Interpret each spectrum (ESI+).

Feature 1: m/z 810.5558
133.085 = 1000 "C6H13O3+"; 291.231 = 445 "C19H31O2+"; 247.205 = 401 "C17H27O+"; 177.112 = 194 "C8H17O4+"; 165.090 = 131 "C10H13O2+"; 121.066 = 130 "C8H9O+"; 147.080 = 115 "C10H11O+"; 131.070 = 114 "C6H11O3+"; 163.111 = 68 "C11H15O+"; 149.097 = 66 "C10H13O+"; 175.098 = 59; 273.220 = 57 "C19H29O+"; 191.105 = 51 "C12H15O2+"; 209.115 = 42 "C12H17O3+"
Interpretation: Tentatively CCCCCCCCCc1ccc(OCCOCCOCCOCCOCCOCCOCCOCCOCCOCCOCCOCCOCCO)cc1 or a related isomer (C41H76O14, [M+NH4]+). RT = 17.7 min.
Candidates for C41H76O14 [M+NH4]+, with the chance of each: 0.38 CCCCCCCCCc1ccc(OCCOCCOCCOCCOCCOCCOCCOCCOCCOCCOCCOCCOCCO)cc1 | 0.06 CCC(C)CCC(CC)c1ccc(OCCOCCOCCOCCOCCOCCOCCOCCOCCOCCOCCOCCOCCO)cc1 | 0.05 CCCCCCC(C)(C)c1ccc(OCCOCCOCCOCCOCCOCCOCCOCCOCCOCCOCCOCCOCCO)cc1 | 0.04 CCCCCC(C)(CC)c1ccc(OCCOCCOCCOCCOCCOCCOCCOCCOCCOCCOCCOCCOCCO)cc1 | 0.47 other

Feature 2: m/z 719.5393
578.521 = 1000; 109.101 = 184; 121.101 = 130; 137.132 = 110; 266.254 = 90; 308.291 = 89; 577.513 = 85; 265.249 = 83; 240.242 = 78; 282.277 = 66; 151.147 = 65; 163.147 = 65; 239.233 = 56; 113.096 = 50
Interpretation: Likely the lipid PE 34:1 (C39H76NO8P, [M+H]+). The selected precursor is its M+1 isotope peak. RT = 16.7 min

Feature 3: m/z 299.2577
133.099 = 1000 "C10H13+"; 109.100 = 749 "C8H13+"; 121.099 = 677; 105.070 = 622 "C8H9+"; 123.116 = 421 "C9H15+"; 107.084 = 296 "C8H11+"; 180.082 = 278; 223.073 = 273; 159.110 = 250; 119.081 = 215; 146.107 = 188; 135.117 = 173 "C10H15+"; 153.067 = 171; 117.073 = 156
Interpretation: C18H35O3+; most likely C18H34O3 as [M+H]+. No structure assigned. RT = 15.6 min

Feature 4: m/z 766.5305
133.085 = 1000 "C6H13O3+"; 247.205 = 610 "C17H27O+"; 291.231 = 596 "C19H31O2+"; 164.007 = 192; 165.089 = 163 "C10H13O2+"; 121.064 = 163 "C8H9O+"; 147.080 = 156 "C10H11O+"; 177.112 = 122 "C8H17O4+"; 131.070 = 113 "C6H11O3+"; 120.966 = 87; 625.512 = 83; 273.221 = 74 "C19H29O+"; 603.530 = 71; 191.106 = 71 "C12H15O2+"
Interpretation: Tentatively CCCCCCCCCc1ccc(OCCOCCOCCOCCOCCOCCOCCOCCOCCOCCOCCOCCO)cc1 or a related isomer (C39H72O13, [M+NH4]+). Class: Phenol ethers. RT = 17.8 min.
Candidates for C39H72O13 [M+NH4]+, with the chance of each: 0.36 CCCCCCCCCc1ccc(OCCOCCOCCOCCOCCOCCOCCOCCOCCOCCOCCOCCO)cc1 | 0.04 CCC(C)CCC(CC)c1ccc(OCCOCCOCCOCCOCCOCCOCCOCCOCCOCCOCCOCCO)cc1 | 0.03 CCCCCCC(C)(C)c1ccc(OCCOCCOCCOCCOCCOCCOCCOCCOCCOCCOCCOCCO)cc1 | 0.57 other

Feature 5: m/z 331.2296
107.085 = 1000 "C8H11+"; 109.102 = 915 "C8H13+"; 105.070 = 772 "C8H9+"; 101.041 = 677; 115.057 = 442; 189.133 = 418; 127.057 = 406; 121.101 = 382 "C9H13+"; 133.102 = 360 "C10H13+"; 117.069 = 342 "C9H9+"; 130.075 = 317; 119.084 = 281 "C9H11+"; 190.128 = 279; 132.093 = 256
Interpretation: Ion formula probably C21H31O3+. RT = 16.5 min

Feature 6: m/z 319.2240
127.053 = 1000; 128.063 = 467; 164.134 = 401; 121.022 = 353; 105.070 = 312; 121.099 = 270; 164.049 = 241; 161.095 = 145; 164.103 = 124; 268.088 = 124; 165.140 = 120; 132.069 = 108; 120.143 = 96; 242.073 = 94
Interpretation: Ion formula probably C18H32NaO3+. This ion alone may not settle the call. RT = 16.6 min

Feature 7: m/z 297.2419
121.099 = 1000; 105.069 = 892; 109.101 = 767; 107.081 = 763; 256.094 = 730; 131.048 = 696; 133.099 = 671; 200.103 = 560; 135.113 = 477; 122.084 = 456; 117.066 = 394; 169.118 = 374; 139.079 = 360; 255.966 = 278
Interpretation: Composition C18H33O3+; not identified further. A better scan would help confirm this. Some main peaks are unassigned, so the spectrum may be mixed. RT = 16.2 min

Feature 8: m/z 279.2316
107.085 = 1000 "C8H11+"; 105.070 = 651 "C8H9+"; 119.085 = 477 "C9H11+"; 109.100 = 467 "C8H13+"; 121.099 = 422; 136.018 = 379; 105.034 = 334 "C7H5O+"; 115.056 = 266; 100.993 = 237; 109.064 = 235 "C7H9O+"; 144.040 = 191; 237.231 = 184; 134.081 = 172; 145.097 = 151
Interpretation: Ion formula probably C18H31O2+. RT = 15.7 min

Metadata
Study organism: Environmental
Instrument: Agilent 6545 LC/Q-TOF
Study design: Ex vivo communities derived from human microbiome samples were incubated with a range of drugs to study microbial drug metabolism. Runs cover drug incubations in several donor communities and in GAM medium with each drug.
Treatment: Hydrocortisone
Medium: GAM medium
Project: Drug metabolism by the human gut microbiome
Keywords: Human microbiome, drug metabolism
Accession: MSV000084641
